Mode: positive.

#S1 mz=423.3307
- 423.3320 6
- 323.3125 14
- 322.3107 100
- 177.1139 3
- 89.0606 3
Tentative composition C22H47O7+. This scan alone may not settle the call. It comes off at 6.0 min.

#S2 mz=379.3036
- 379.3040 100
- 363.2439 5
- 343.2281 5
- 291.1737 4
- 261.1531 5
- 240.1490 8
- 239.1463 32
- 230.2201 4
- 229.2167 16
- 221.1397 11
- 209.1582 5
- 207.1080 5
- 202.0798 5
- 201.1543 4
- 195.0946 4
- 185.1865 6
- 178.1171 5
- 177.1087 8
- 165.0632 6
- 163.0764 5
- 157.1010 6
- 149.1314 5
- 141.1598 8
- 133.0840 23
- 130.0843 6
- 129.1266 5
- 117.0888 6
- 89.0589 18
The ion is C20H43O6+. This scan alone may not settle the call. It comes off at 6.0 min.

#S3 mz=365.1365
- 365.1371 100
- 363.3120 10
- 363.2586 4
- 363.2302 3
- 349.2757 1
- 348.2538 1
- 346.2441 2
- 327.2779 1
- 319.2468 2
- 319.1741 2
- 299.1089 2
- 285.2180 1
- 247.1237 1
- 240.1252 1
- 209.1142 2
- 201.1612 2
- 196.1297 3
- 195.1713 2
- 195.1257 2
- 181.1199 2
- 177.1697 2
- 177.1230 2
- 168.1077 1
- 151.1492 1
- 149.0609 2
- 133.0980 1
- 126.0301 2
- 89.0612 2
Tentative composition C20H22NaO5+. Another ion of the same compound would help confirm this. It comes off at 6.0 min.

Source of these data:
Species: Homo sapiens
Mass spectrometer: maXis
Preparation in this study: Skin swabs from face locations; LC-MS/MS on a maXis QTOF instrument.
Treatment: Colgate facial cleanser
Material: facial skin swab
Time: day 1, 4 hours after first use
Study: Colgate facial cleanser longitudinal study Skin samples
Tags: Facial cleanser, skin, temporal
Repository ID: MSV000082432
